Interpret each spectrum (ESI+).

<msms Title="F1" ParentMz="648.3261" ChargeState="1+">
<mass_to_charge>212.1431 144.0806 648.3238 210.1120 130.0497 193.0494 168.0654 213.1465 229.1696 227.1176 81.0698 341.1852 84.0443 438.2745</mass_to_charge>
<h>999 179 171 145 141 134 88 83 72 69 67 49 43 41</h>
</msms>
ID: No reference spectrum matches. Ranked ion formulas (unconfirmed): C36H46N3O8+, score 0.10. Small ions: 168.0654 C8H10NO3+, 144.0806 C10H10N+, 130.0497 C5H8NO3+, 81.0698 C6H9+. Eluted at 4.8 min.

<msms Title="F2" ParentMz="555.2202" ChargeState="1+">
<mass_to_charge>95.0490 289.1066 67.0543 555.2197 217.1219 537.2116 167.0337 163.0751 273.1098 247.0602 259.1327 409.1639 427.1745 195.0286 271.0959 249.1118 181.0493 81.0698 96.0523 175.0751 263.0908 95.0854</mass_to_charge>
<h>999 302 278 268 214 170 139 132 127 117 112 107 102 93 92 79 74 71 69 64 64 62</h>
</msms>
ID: Best ion formula, uncertain: C28H36NaO10+. Another ion of the same compound would help confirm this. Eluted at 4.8 min.
Assigned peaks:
  555.2197 C28H36NaO10+ (precursor)
  427.1745 C24H27O7+ loss of C4H9NaO3
  409.1639 C24H25O6+ loss of C4H11NaO4
  289.1066 C16H17O5+
  273.1098 C14H18NaO4+
  271.0959 C16H15O4+
  263.0908 C14H15O5+
  259.1327 C16H19O3+
  249.1118 C14H17O4+
  247.0602 C13H11O5+
  217.1219 C14H17O2+
  195.0286 C9H7O5+
  181.0493 C9H9O4+
  175.0751 C11H11O2+
  167.0337 C8H7O4+
  163.0751 C10H11O2+
  95.0854 C7H11+
  95.0490 C6H7O+
  81.0698 C6H9+
  67.0543 C5H7+

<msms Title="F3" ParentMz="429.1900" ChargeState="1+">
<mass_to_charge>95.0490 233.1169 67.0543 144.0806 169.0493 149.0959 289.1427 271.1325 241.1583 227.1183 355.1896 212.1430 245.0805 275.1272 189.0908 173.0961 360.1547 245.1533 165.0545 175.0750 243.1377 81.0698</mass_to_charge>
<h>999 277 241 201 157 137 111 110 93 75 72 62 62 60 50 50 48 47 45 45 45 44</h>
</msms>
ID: Likely formula C24H28O7 ([M+H]+, ion C24H29O7+). Eluted at 4.8 min.
Assigned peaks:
  355.1896 C22H27O4+ loss of C2H2O3
  289.1427 C17H21O4+ loss of C7H8O3
  275.1272 C16H19O4+ loss of C8H10O3
  271.1325 C17H19O3+ loss of C7H10O4
  245.1533 C16H21O2+ loss of C8H8O5
  245.0805 C14H13O4+ loss of C10H16O3
  243.1377 C16H19O2+ loss of C8H10O5
  241.1583 C17H21O+ loss of C7H8O6
  233.1169 C14H17O3+ loss of C10H12O4
  189.0908 C12H13O2+
  175.0750 C11H11O2+
  173.0961 C12H13O+
  169.0493 C8H9O4+
  165.0545 C9H9O3+
  149.0959 C10H13O+
  95.0490 C6H7O+
  81.0698 C6H9+
  67.0543 C5H7+

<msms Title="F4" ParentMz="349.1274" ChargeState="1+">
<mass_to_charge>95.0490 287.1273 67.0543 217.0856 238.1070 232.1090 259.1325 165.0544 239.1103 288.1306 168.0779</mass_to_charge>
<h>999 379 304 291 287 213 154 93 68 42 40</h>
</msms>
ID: Likely formula C18H20O7 ([M+H]+, ion C18H21O7+). Eluted at 4.8 min.
Assigned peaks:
  287.1273 C17H19O4+ loss of CH2O3
  259.1325 C16H19O3+ loss of C2H2O4
  232.1090 C14H16O3+•
  217.0856 C13H13O3+ loss of C5H8O4
  165.0544 C9H9O3+ loss of C9H12O4
  95.0490 C6H7O+
  67.0543 C5H7+

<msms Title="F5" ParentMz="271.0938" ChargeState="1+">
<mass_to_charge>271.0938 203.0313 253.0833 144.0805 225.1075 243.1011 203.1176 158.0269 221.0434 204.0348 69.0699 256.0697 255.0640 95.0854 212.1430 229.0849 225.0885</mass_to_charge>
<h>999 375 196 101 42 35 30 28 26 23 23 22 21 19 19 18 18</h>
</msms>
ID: Best ion formula, uncertain: C14H16NaO4+. Eluted at 4.8 min.
Assigned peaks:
  271.0938 C14H16NaO4+ (precursor)
  253.0833 C14H14NaO3+ loss of H2O
  229.0849 C14H13O3+ loss of H3NaO
  225.0885 C13H14NaO2+ loss of CH2O2
  203.0313 C9H8NaO4+ loss of C5H8
  95.0854 C7H11+ loss of C7H5NaO4
  69.0699 C5H9+

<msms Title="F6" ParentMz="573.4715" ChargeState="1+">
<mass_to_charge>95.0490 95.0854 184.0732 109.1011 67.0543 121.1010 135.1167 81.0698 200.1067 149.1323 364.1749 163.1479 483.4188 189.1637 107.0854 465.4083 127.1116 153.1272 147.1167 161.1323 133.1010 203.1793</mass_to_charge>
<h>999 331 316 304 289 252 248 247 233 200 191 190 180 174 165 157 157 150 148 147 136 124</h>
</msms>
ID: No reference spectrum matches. No confident formula. Small ions: 163.1479 C12H19+, 161.1323 C12H17+, 153.1272 C10H17O+, 149.1323 C11H17+, 147.1167 C11H15+, 135.1167 C10H15+, 133.1010 C10H13+, 127.1116 C8H15O+, 121.1010 C9H13+, 109.1011 C8H13+, 107.0854 C8H11+, 95.0854 C7H11+, 95.0490 C6H7O+, 81.0698 C6H9+, 67.0543 C5H7+. Eluted at 4.9 min.

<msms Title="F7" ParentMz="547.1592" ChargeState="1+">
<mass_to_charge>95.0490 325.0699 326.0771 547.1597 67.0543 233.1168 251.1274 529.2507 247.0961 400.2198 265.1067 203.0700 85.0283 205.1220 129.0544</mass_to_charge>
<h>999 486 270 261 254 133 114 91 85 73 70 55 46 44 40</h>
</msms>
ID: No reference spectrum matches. Ranked ion formulas (unconfirmed): C30H27O10+, score 0.80. Top candidate: [M+H]+ of C30H26O10. Under C30H27O10+: fragment formulas: 325.0699 C18H13O6+, 265.1067 C14H17O5+, 251.1274 C14H19O4+, 247.0961 C14H15O4+, 233.1168 C14H17O3+, 205.1220 C13H17O2+, 203.0700 C12H11O3+, 129.0544 C6H9O3+, 95.0490 C6H7O+, 85.0283 C4H5O2+, 67.0543 C5H7+. Eluted at 4.9 min.

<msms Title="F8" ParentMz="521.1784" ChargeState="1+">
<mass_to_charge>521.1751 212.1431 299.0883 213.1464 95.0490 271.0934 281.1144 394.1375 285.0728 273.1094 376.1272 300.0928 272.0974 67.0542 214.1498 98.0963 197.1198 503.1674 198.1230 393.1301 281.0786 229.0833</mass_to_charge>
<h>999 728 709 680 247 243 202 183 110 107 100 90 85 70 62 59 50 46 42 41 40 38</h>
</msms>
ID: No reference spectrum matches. Ranked ion formulas (unconfirmed): C28H26N4NaO5+, score 0.09. Small ions: 98.0963 C6H12N+, 95.0490 C6H7O+, 67.0542 C5H7+. Eluted at 4.9 min.

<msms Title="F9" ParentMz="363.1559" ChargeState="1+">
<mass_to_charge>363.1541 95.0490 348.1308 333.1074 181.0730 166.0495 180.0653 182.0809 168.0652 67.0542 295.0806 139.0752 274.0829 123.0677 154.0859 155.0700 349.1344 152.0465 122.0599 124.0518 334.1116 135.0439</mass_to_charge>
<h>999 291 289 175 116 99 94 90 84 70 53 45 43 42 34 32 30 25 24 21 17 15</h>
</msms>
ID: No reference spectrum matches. No confident formula. Small ions: 168.0652 C8H10NO3+, 155.0700 C8H11O3+, 154.0859 C8H12NO2+, 139.0752 C8H11O2+, 122.0599 C7H8NO+, 95.0490 C6H7O+, 67.0542 C5H7+. Eluted at 4.9 min.

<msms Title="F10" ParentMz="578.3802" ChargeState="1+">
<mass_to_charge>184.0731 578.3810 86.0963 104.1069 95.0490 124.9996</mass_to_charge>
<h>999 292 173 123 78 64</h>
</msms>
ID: Likely formula C29H56NO8P ([M+H]+, ion C29H57NO8P+). Likely class: Glycerophospholipids. Eluted at 4.9 min.
Assigned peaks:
  578.3810 C29H57NO8P+ (precursor)
  184.0731 C5H15NO4P+
  124.9996 C2H6O4P+
  104.1069 C5H14NO+
  95.0490 C6H7O+
  86.0963 C5H12N+

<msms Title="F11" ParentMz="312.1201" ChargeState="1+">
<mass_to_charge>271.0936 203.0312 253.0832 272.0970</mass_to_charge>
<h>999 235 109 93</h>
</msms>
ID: Best ion formula, uncertain: C16H19NNaO4+. Another ion of the same compound would help confirm this. Eluted at 4.9 min.
Assigned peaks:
  271.0936 C14H16NaO4+ loss of C2H3N
  253.0832 C14H14NaO3+ loss of C2H5NO
  203.0312 C9H8NaO4+ loss of C7H11N

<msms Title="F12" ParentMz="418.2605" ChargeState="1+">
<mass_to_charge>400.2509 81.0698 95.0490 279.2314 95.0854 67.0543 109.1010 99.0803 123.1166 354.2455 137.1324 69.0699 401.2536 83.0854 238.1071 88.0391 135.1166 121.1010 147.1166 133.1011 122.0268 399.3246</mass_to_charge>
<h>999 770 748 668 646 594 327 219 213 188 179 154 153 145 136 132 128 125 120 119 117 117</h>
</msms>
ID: Likely formula C21H39NO5S ([M+H]+, ion C21H40NO5S+). Eluted at 4.9 min.
Assigned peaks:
  400.2509 C21H38NO4S+ loss of H2O
  354.2455 C20H36NO2S+ loss of CH2O2 + H2O
  279.2314 C18H31O2+ loss of C3H9NO3S
  147.1166 C11H15+
  137.1324 C10H17+
  135.1166 C10H15+
  133.1011 C10H13+
  123.1166 C9H15+
  122.0268 C3H8NO2S+
  121.1010 C9H13+
  109.1010 C8H13+
  99.0803 C6H11O+
  95.0854 C7H11+
  95.0490 C6H7O+
  88.0391 C3H6NO2+
  83.0854 C6H11+
  81.0698 C6H9+
  69.0699 C5H9+
  67.0543 C5H7+
Possible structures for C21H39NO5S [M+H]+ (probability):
  CCCCCC(O)C(CC=CCCCCCCCC(=O)O)SCC(N)C(=O)O (in silico) (0.12)
  something else (0.88)

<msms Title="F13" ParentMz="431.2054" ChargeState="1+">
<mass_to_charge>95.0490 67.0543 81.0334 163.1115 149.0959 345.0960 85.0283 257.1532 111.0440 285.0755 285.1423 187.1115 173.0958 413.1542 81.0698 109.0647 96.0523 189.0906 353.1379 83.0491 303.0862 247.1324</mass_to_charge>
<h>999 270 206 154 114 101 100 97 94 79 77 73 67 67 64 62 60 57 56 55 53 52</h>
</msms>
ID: Likely formula C24H30O7 ([M+H]+, ion C24H31O7+). Eluted at 4.9 min.
Assigned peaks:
  353.1379 C21H21O5+ loss of C3H10O2
  345.0960 C18H17O7+ loss of C6H14
  303.0862 C16H15O6+ loss of C8H16O
  285.0755 C16H13O5+ loss of C8H18O2
  257.1532 C17H21O2+ loss of C7H10O5
  247.1324 C15H19O3+ loss of C9H12O4
  189.0906 C12H13O2+
  187.1115 C13H15O+
  173.0958 C12H13O+
  163.1115 C11H15O+
  149.0959 C10H13O+
  111.0440 C6H7O2+
  109.0647 C7H9O+
  95.0490 C6H7O+
  85.0283 C4H5O2+
  83.0491 C5H7O+
  81.0698 C6H9+
  81.0334 C5H5O+
  67.0543 C5H7+

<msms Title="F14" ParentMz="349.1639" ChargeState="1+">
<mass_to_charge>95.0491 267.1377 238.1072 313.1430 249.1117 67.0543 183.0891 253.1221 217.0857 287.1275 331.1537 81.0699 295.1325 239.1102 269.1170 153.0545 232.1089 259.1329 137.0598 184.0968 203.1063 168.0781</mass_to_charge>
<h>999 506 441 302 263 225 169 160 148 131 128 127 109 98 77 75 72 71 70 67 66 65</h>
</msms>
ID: Likely formula C19H24O6 ([M+H]+, ion C19H25O6+). Eluted at 4.9 min.
Assigned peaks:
  331.1537 C19H23O5+ loss of H2O
  313.1430 C19H21O4+ loss of 2 H2O
  295.1325 C19H19O3+ loss of 3 H2O
  287.1275 C17H19O4+ loss of C2H6O2
  269.1170 C17H17O3+ loss of C2H8O3
  267.1377 C18H19O2+ loss of CH6O4
  259.1329 C16H19O3+ loss of C3H6O3
  253.1221 C17H17O2+ loss of C2H8O4
  249.1117 C14H17O4+ loss of C5H8O2
  217.0857 C13H13O3+ loss of C6H12O3
  203.1063 C13H15O2+ loss of C6H10O4
  153.0545 C8H9O3+ loss of C11H16O3
  137.0598 C8H9O2+
  95.0491 C6H7O+
  81.0699 C6H9+
  67.0543 C5H7+

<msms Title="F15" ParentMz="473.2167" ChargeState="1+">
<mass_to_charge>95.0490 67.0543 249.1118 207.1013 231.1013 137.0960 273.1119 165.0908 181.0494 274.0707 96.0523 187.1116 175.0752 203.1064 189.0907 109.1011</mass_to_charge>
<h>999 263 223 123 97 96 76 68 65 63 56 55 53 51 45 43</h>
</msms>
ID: Best ion formula, uncertain: C26H33O8+. Eluted at 5.0 min.
Assigned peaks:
  273.1119 C16H17O4+
  249.1118 C14H17O4+
  231.1013 C14H15O3+
  207.1013 C12H15O3+
  203.1064 C13H15O2+
  189.0907 C12H13O2+
  187.1116 C13H15O+
  181.0494 C9H9O4+
  175.0752 C11H11O2+
  165.0908 C10H13O2+
  137.0960 C9H13O+
  109.1011 C8H13+
  95.0490 C6H7O+
  67.0543 C5H7+

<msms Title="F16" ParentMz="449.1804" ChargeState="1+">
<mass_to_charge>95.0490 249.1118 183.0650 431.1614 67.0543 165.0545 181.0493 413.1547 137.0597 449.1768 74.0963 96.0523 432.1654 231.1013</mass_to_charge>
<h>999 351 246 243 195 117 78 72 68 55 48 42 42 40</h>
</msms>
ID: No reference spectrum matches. Ranked ion formulas (unconfirmed): C23H29O9+, score 0.49. Small ions: 137.0597 C8H9O2+, 95.0490 C6H7O+, 67.0543 C5H7+. Eluted at 5.0 min.

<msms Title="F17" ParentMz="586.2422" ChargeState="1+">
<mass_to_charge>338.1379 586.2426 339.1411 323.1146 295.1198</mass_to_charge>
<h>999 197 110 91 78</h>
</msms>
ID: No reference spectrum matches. Ranked ion formulas (unconfirmed): C26H40N3O10S+, score 0.18. Eluted at 5.0 min.

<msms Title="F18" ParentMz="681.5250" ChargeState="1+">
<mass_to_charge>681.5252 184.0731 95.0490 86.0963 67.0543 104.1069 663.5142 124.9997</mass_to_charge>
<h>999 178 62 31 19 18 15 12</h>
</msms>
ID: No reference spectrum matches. No confident formula. Small ions: 104.1069 C5H14NO+, 95.0490 C6H7O+, 86.0963 C5H12N+, 67.0543 C5H7+. Eluted at 5.0 min.

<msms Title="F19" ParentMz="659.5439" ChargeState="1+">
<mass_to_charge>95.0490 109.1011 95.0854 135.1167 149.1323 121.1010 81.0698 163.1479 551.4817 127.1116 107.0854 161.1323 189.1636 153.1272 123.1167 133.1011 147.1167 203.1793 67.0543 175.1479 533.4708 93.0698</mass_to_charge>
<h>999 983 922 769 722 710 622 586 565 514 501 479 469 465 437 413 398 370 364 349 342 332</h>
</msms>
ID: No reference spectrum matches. Ranked ion formulas (unconfirmed): C38H75O8+, score 0.85. Top candidate: [M+H]+ of C38H74O8. Under C38H75O8+: assigned ions: 203.1793 C15H23+, 189.1636 C14H21+, 175.1479 C13H19+, 163.1479 C12H19+, 161.1323 C12H17+, 153.1272 C10H17O+, 149.1323 C11H17+, 147.1167 C11H15+, 135.1167 C10H15+, 133.1011 C10H13+, 127.1116 C8H15O+, 123.1167 C9H15+, 121.1010 C9H13+, 109.1011 C8H13+, 107.0854 C8H11+, 95.0854 C7H11+, 95.0490 C6H7O+, 93.0698 C7H9+, 81.0698 C6H9+, 67.0543 C5H7+. Eluted at 5.0 min.

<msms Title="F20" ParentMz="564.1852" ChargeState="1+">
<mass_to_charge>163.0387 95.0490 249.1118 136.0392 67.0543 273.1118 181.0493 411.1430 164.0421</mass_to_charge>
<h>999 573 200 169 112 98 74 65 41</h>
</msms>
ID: Likely formula C30H29NO10 ([M+H]+, ion C30H30NO10+). Eluted at 5.0 min.
Assigned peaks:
  411.1430 C23H23O7+ loss of C7H7NO3
  273.1118 C16H17O4+
  249.1118 C14H17O4+
  181.0493 C9H9O4+
  163.0387 C9H7O3+
  136.0392 C7H6NO2+
  95.0490 C6H7O+
  67.0543 C5H7+

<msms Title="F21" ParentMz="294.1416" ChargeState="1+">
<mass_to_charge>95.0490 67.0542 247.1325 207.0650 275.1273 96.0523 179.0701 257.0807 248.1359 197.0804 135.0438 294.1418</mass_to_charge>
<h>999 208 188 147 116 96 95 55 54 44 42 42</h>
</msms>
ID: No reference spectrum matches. Ranked ion formulas (unconfirmed): C12H21N3NaO4+, score 0.14. Small ions: 95.0490 C6H7O+, 67.0542 C5H7+. Eluted at 5.0 min.

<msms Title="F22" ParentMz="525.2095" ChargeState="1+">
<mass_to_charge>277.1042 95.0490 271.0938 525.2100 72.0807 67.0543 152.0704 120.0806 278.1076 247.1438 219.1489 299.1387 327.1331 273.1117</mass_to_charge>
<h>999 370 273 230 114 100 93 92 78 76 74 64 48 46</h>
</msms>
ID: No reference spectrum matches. No confident formula. Small ions: 152.0704 C8H10NO2+, 120.0806 C8H10N+, 95.0490 C6H7O+, 72.0807 C4H10N+, 67.0543 C5H7+. Eluted at 5.0 min.

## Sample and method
Species named by the depositors: Alternaria
Mass spectrometer: Q Exactive
Study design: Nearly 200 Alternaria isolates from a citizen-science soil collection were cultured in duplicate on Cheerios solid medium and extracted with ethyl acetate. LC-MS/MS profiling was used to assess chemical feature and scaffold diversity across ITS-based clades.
Material: fungal culture extract
Method: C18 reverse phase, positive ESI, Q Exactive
Time: 3 weeks
Extract: ethyl acetate
Study: Chemical and Genetic Fungal Diversity
